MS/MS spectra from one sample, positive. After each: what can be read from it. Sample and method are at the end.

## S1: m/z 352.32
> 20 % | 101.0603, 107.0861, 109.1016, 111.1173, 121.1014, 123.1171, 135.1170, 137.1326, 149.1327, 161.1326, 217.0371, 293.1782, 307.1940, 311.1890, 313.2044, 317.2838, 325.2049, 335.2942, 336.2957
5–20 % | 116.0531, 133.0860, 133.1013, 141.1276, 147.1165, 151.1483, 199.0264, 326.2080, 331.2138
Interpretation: Low-mass fragments fit 151.1483 C11H19+, 149.1327 C11H17+, 141.1276 C9H17O+, 137.1326 C10H17+, 135.1170 C10H15+, 133.1013 C10H13+, 123.1171 C9H15+, 121.1014 C9H13+, 111.1173 C8H15+, 109.1016 C8H13+, 107.0861 C8H11+, 101.0603 C5H9O2+. No confident formula. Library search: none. Eluted at 2292 s.

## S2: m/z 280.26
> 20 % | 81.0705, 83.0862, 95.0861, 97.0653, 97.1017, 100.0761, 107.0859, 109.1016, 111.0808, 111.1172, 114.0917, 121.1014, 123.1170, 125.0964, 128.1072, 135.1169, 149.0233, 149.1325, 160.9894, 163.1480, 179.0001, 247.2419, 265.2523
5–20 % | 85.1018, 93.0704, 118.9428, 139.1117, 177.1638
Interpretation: Low-mass fragments fit 85.1018 C6H13+. No confident formula. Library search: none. Eluted at 2288 s.

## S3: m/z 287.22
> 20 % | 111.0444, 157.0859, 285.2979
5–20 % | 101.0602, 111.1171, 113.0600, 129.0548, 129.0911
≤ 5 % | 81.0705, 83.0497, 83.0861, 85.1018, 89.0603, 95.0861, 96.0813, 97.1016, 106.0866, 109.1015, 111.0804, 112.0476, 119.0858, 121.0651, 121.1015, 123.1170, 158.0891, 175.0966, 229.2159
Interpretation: Low-mass fragments fit 129.0548 C6H9O3+, 111.1171 C8H15+. No confident formula. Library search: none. Eluted at 2289 s.

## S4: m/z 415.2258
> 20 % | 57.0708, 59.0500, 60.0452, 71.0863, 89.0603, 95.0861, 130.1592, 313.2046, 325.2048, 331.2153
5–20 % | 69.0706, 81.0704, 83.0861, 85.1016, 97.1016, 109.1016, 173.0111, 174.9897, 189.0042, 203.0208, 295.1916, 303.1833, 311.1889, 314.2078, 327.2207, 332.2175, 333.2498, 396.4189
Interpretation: Low-mass fragments fit 130.1592 C8H20N+, 109.1016 C8H13+, 97.1016 C7H13+, 95.0861 C7H11+, 89.0603 C4H9O2+, 85.1016 C6H13+, 83.0861 C6H11+, 81.0704 C6H9+, 71.0863 C5H11+, 69.0706 C5H9+, 60.0452 C2H6NO+. Possible markers: 89.0603 (polyethylene glycol unit). No confident formula. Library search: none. Eluted at 2290 s.

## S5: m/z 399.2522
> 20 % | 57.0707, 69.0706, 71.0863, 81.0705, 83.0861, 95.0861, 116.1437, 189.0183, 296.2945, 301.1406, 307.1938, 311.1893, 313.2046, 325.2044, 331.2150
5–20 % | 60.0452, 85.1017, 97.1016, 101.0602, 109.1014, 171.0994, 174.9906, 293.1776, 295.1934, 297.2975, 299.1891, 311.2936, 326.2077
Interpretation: Low-mass fragments fit 116.1437 C7H18N+, 109.1014 C8H13+, 101.0602 C5H9O2+, 97.1016 C7H13+, 95.0861 C7H11+, 85.1017 C6H13+, 83.0861 C6H11+, 81.0705 C6H9+, 71.0863 C5H11+, 69.0706 C5H9+, 60.0452 C2H6NO+, 57.0707 C4H9+. No confident formula. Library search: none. Eluted at 2286 s.

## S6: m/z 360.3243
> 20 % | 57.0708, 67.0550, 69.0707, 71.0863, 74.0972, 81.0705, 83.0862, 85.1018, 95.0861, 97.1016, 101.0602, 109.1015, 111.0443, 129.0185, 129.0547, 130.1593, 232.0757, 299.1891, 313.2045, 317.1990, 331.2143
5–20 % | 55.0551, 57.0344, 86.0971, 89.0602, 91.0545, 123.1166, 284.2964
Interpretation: Low-mass fragments fit 130.1593 C8H20N+, 111.0443 C6H7O2+, 109.1015 C8H13+, 101.0602 C5H9O2+, 97.1016 C7H13+, 95.0861 C7H11+, 91.0545 C7H7+, 89.0602 C4H9O2+, 86.0971 C5H12N+, 85.1018 C6H13+, 83.0862 C6H11+, 81.0705 C6H9+, 74.0972 C4H12N+, 71.0863 C5H11+, 69.0707 C5H9+, 67.0550 C5H7+. Possible markers: 91.0545 (benzyl or tropylium), 89.0602 (polyethylene glycol unit), 86.0971 (leucine or isoleucine immonium). No confident formula. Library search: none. Eluted at 2294 s.

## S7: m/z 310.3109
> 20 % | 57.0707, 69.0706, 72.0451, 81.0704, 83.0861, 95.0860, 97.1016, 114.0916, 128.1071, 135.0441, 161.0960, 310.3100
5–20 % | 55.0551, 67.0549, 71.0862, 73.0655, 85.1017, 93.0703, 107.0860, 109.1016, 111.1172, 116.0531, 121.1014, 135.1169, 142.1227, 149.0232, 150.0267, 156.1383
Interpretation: Low-mass fragments fit 114.0916 C6H12NO+, 111.1172 C8H15+, 109.1016 C8H13+, 107.0860 C8H11+, 97.1016 C7H13+, 95.0860 C7H11+, 93.0703 C7H9+, 85.1017 C6H13+, 83.0861 C6H11+, 81.0704 C6H9+, 73.0655 C4H9O+, 72.0451 C3H6NO+, 71.0862 C5H11+, 69.0706 C5H9+, 67.0549 C5H7+, 57.0707 C4H9+, 55.0551 C4H7+. No confident formula. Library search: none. Eluted at 2283 s.

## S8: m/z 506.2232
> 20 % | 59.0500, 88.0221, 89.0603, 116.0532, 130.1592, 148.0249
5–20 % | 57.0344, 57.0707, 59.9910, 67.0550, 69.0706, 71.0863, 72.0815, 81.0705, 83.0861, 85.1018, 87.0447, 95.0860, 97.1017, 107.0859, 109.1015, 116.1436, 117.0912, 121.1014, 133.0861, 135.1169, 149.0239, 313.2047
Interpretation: Low-mass fragments fit 135.1169 C10H15+, 133.0861 C6H13O3+, 130.1592 C8H20N+, 121.1014 C9H13+, 117.0912 C6H13O2+, 116.1436 C7H18N+, 109.1015 C8H13+, 107.0859 C8H11+, 97.1017 C7H13+, 95.0860 C7H11+, 89.0603 C4H9O2+, 87.0447 C4H7O2+, 85.1018 C6H13+, 83.0861 C6H11+, 81.0705 C6H9+, 72.0815 C4H10N+, 71.0863 C5H11+, 69.0706 C5H9+, 67.0550 C5H7+, 59.0500 C3H7O+, 57.0707 C4H9+. Possible markers: 89.0603 (polyethylene glycol unit). No confident formula. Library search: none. Eluted at 2288 s.

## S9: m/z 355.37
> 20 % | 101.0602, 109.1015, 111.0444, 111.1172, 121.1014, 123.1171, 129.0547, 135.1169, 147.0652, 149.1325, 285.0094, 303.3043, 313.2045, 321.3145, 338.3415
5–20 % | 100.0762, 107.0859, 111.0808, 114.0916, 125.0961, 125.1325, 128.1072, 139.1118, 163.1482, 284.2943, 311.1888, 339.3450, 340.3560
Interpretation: Low-mass fragments fit 149.1325 C11H17+, 135.1169 C10H15+, 129.0547 C6H9O3+, 128.1072 C7H14NO+, 125.1325 C9H17+, 123.1171 C9H15+, 121.1014 C9H13+, 114.0916 C6H12NO+, 111.1172 C8H15+, 111.0808 C7H11O+, 111.0444 C6H7O2+, 109.1015 C8H13+, 107.0859 C8H11+, 101.0602 C5H9O2+, 100.0762 C5H10NO+. No confident formula. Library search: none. Eluted at 2293 s.

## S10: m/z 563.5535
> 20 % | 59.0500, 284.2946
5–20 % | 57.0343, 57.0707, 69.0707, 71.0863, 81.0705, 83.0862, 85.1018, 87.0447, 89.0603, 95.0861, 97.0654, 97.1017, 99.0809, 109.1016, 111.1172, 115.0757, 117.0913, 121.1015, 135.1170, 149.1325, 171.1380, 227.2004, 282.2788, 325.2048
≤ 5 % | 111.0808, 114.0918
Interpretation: Low-mass fragments fit 149.1325 C11H17+, 135.1170 C10H15+, 121.1015 C9H13+, 117.0913 C6H13O2+, 115.0757 C6H11O2+, 111.1172 C8H15+, 109.1016 C8H13+, 99.0809 C6H11O+, 97.1017 C7H13+, 97.0654 C6H9O+, 95.0861 C7H11+, 89.0603 C4H9O2+, 87.0447 C4H7O2+, 85.1018 C6H13+, 83.0862 C6H11+, 81.0705 C6H9+, 71.0863 C5H11+, 69.0707 C5H9+, 59.0500 C3H7O+, 57.0707 C4H9+, 57.0343 C3H5O+. No confident formula. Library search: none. Eluted at 2288 s.

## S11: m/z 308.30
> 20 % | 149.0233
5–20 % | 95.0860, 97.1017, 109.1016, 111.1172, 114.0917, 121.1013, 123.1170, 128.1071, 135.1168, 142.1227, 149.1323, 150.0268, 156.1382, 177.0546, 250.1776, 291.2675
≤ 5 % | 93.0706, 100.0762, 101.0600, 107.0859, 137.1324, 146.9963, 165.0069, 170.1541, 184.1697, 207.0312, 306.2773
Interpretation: Low-mass fragments fit 97.1017 C7H13+, 95.0860 C7H11+. No confident formula. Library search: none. Eluted at 2293 s.

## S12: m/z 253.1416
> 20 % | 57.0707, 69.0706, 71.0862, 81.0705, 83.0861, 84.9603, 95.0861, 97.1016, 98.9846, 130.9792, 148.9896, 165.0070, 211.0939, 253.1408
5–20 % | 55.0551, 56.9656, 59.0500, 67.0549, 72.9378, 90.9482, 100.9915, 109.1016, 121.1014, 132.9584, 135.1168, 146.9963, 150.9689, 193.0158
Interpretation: Low-mass fragments fit 135.1168 C10H15+, 109.1016 C8H13+, 97.1016 C7H13+, 95.0861 C7H11+, 83.0861 C6H11+, 81.0705 C6H9+, 71.0862 C5H11+, 69.0706 C5H9+, 67.0549 C5H7+, 59.0500 C3H7O+, 57.0707 C4H9+, 55.0551 C4H7+. No confident formula. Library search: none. Eluted at 2287 s.

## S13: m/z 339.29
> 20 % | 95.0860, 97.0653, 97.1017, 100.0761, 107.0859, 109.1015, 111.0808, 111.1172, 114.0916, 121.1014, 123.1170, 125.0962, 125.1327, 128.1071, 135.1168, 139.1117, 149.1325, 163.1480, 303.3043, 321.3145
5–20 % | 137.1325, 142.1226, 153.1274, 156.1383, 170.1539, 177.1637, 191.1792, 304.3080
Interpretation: Low-mass fragments fit 149.1325 C11H17+, 137.1325 C10H17+, 135.1168 C10H15+, 128.1071 C7H14NO+, 125.1327 C9H17+, 123.1170 C9H15+, 121.1014 C9H13+, 114.0916 C6H12NO+, 111.1172 C8H15+, 111.0808 C7H11O+, 109.1015 C8H13+, 107.0859 C8H11+, 100.0761 C5H10NO+, 97.1017 C7H13+, 97.0653 C6H9O+, 95.0860 C7H11+. No confident formula. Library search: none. Eluted at 2289 s.

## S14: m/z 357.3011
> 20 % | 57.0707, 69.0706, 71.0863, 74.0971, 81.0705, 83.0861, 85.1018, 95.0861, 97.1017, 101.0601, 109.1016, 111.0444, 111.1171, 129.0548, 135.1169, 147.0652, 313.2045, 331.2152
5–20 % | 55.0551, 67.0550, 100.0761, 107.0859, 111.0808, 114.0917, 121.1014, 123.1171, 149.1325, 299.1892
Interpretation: Low-mass fragments fit 149.1325 C11H17+, 135.1169 C10H15+, 129.0548 C6H9O3+, 123.1171 C9H15+, 121.1014 C9H13+, 114.0917 C6H12NO+, 111.1171 C8H15+, 111.0808 C7H11O+, 111.0444 C6H7O2+, 109.1016 C8H13+, 107.0859 C8H11+, 101.0601 C5H9O2+, 100.0761 C5H10NO+, 97.1017 C7H13+, 95.0861 C7H11+, 85.1018 C6H13+, 83.0861 C6H11+, 81.0705 C6H9+, 74.0971 C4H12N+, 71.0863 C5H11+, 69.0706 C5H9+, 67.0550 C5H7+, 57.0707 C4H9+. No confident formula. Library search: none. Eluted at 2293 s.

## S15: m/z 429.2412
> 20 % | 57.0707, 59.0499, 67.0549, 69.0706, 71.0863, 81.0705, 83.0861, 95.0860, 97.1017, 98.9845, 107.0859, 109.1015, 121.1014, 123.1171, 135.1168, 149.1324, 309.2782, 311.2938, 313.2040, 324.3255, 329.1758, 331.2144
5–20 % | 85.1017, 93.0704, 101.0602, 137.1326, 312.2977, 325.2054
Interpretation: Low-mass fragments fit 137.1326 C10H17+, 135.1168 C10H15+, 123.1171 C9H15+, 121.1014 C9H13+, 109.1015 C8H13+, 107.0859 C8H11+, 101.0602 C5H9O2+, 97.1017 C7H13+, 95.0860 C7H11+, 93.0704 C7H9+, 85.1017 C6H13+, 83.0861 C6H11+, 81.0705 C6H9+, 71.0863 C5H11+, 69.0706 C5H9+, 67.0549 C5H7+, 59.0499 C3H7O+, 57.0707 C4H9+. No confident formula. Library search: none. Eluted at 2289 s.

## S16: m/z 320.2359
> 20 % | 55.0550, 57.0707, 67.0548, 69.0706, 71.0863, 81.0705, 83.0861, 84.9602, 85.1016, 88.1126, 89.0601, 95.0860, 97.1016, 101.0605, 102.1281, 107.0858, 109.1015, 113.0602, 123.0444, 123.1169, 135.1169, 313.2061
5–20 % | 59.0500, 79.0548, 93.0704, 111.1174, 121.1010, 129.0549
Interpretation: Low-mass fragments fit 135.1169 C10H15+, 123.1169 C9H15+, 113.0602 C6H9O2+, 111.1174 C8H15+, 109.1015 C8H13+, 107.0858 C8H11+, 102.1281 C6H16N+, 101.0605 C5H9O2+, 97.1016 C7H13+, 95.0860 C7H11+, 93.0704 C7H9+, 89.0601 C4H9O2+, 88.1126 C5H14N+, 85.1016 C6H13+, 83.0861 C6H11+, 81.0705 C6H9+, 79.0548 C6H7+, 71.0863 C5H11+, 69.0706 C5H9+, 67.0548 C5H7+, 59.0500 C3H7O+, 55.0550 C4H7+. Possible markers: 89.0601 (polyethylene glycol unit). No confident formula. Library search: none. Eluted at 2290 s.

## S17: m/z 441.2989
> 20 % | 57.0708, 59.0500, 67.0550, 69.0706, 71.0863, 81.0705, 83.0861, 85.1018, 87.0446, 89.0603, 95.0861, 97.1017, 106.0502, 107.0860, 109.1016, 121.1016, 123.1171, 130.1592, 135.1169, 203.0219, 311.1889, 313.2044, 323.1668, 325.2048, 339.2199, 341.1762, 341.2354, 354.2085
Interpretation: Low-mass fragments fit 135.1169 C10H15+, 130.1592 C8H20N+, 123.1171 C9H15+, 121.1016 C9H13+, 109.1016 C8H13+, 107.0860 C8H11+, 106.0502 C3H8NO3+, 97.1017 C7H13+, 95.0861 C7H11+, 89.0603 C4H9O2+, 87.0446 C4H7O2+, 85.1018 C6H13+, 83.0861 C6H11+, 81.0705 C6H9+, 71.0863 C5H11+, 69.0706 C5H9+, 67.0550 C5H7+, 59.0500 C3H7O+. Possible markers: 89.0603 (polyethylene glycol unit). No confident formula. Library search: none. Eluted at 2288 s.

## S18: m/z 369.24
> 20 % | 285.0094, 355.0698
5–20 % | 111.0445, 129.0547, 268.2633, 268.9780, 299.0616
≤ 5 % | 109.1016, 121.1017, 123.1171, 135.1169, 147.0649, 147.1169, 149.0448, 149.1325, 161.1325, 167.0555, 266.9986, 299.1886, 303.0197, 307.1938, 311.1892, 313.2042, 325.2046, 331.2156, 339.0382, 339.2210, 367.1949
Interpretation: Reads as siloxane background ion. Confidence 0.95. Eluted at 2291 s.

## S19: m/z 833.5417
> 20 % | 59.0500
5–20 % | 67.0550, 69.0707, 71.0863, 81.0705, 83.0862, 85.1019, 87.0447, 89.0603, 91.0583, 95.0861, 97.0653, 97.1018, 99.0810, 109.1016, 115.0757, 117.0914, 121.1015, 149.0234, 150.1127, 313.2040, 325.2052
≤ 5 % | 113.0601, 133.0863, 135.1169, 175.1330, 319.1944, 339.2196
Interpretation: Low-mass fragments fit 150.1127 C6H16NO3+, 121.1015 C9H13+, 117.0914 C6H13O2+, 115.0757 C6H11O2+, 109.1016 C8H13+, 99.0810 C6H11O+, 97.1018 C7H13+, 97.0653 C6H9O+, 95.0861 C7H11+, 89.0603 C4H9O2+, 87.0447 C4H7O2+, 85.1019 C6H13+, 83.0862 C6H11+, 81.0705 C6H9+, 71.0863 C5H11+, 69.0707 C5H9+, 67.0550 C5H7+, 59.0500 C3H7O+. Possible markers: 89.0603 (polyethylene glycol unit). No confident formula. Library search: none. Eluted at 2288 s.

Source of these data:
Source: Theonella swinhoei
Mass spectrometer: Q Exactive
Preparation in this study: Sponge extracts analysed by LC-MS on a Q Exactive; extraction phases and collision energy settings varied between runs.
Study: Theonella swinhoei (white chemotype)
